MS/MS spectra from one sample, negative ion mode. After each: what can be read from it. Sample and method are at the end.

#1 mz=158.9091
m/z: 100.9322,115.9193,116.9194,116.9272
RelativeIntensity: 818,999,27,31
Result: Likely inorganic or metal-containing ion. Estimated probability 0.80. The spectrum may be mixed. Retention 16.3 min. CE 21.5.

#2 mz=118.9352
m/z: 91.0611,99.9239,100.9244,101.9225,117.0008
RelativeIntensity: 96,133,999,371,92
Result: Likely inorganic or metal-containing ion. A better scan would help confirm this. Estimated probability 0.78. The spectrum may be mixed. Retention 16.2 min. CE 21.5.

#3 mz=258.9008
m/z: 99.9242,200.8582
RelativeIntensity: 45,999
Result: Likely inorganic or metal-containing ion. A better scan would help confirm this. Estimated probability 0.78. Retention 16.3 min. CE 21.5.

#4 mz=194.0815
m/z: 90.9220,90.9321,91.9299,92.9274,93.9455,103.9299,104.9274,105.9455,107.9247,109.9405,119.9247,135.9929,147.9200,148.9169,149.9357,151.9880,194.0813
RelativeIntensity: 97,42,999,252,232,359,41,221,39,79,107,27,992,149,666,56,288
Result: Likely inorganic or metal-containing ion. Estimated probability 0.80. The spectrum may be mixed. Retention 16.2 min. CE 21.5.

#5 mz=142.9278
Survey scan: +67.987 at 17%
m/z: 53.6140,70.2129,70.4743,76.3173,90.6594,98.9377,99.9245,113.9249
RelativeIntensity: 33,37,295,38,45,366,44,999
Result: Likely inorganic or metal-containing ion. Estimated probability 0.80. Retention 16.2 min. CE 21.5.

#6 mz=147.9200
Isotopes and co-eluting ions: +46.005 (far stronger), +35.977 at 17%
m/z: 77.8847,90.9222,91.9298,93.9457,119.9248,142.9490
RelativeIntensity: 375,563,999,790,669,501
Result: Likely inorganic or metal-containing ion. Estimated probability 0.80. Retention 16.2 min. CE 21.5.

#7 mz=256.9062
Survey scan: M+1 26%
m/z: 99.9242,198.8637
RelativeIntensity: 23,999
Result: Likely inorganic or metal-containing ion. A better scan would help confirm this. Estimated probability 0.78. Retention 16.3 min. CE 21.5.

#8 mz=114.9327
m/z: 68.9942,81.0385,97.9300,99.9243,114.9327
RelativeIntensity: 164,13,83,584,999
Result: Likely inorganic or metal-containing ion. A better scan would help confirm this. Estimated probability 0.78. Retention 16.3 min. CE 21.5.

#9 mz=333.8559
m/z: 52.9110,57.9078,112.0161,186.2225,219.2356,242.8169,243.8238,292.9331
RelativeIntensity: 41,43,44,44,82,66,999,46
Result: Likely inorganic or metal-containing ion. Estimated probability 0.80. Retention 16.3 min. CE 21.5.

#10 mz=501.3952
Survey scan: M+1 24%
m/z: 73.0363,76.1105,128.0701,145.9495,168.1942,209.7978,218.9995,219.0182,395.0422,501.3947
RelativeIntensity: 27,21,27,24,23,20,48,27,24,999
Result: Tentative composition C32H53O4-. A better scan would help confirm this. Retention 16.2 min. CE 21.5.

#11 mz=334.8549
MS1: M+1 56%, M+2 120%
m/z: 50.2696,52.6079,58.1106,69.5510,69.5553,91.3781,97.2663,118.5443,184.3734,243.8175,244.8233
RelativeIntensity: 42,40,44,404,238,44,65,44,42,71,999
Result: Likely inorganic or metal-containing ion. A better scan would help confirm this. Estimated probability 0.78. Retention 16.3 min. CE 21.5.

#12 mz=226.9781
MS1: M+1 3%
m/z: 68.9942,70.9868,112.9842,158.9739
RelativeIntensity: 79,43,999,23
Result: Likely inorganic or metal-containing ion. A better scan would help confirm this. Estimated probability 0.78. Retention 16.3 min. CE 21.5.

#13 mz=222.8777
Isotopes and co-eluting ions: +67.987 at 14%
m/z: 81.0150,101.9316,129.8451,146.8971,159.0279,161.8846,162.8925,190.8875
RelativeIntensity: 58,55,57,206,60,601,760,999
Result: Likely inorganic or metal-containing ion. Estimated probability 0.80. Retention 16.3 min. CE 21.5.

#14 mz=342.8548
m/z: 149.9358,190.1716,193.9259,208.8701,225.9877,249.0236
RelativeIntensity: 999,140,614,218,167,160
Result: Likely inorganic or metal-containing ion. A better scan would help confirm this. Estimated probability 0.78. Retention 16.3 min. CE 21.5.

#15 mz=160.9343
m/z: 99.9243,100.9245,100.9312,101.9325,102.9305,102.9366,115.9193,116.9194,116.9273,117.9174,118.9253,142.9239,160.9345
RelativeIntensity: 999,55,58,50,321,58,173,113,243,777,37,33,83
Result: Likely inorganic or metal-containing ion. Estimated probability 0.80. The spectrum may be mixed. Retention 16.2 min. CE 21.5.

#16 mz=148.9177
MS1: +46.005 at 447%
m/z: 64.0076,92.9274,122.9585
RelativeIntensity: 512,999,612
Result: Likely inorganic or metal-containing ion. A better scan would help confirm this. Estimated probability 0.78. Retention 16.2 min. CE 21.5.

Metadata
Species: Solanum lycopersicum
MS platform: Thermo Q Exactive Plus Orbitrap
Study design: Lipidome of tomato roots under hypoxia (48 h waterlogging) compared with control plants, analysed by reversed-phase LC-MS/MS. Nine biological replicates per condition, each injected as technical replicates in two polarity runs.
Strain: Moneymaker
Treatment: control (no waterlogging)
Extract: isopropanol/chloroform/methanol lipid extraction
Material: roots
Method: C30 reversed phase, negative mode
Title: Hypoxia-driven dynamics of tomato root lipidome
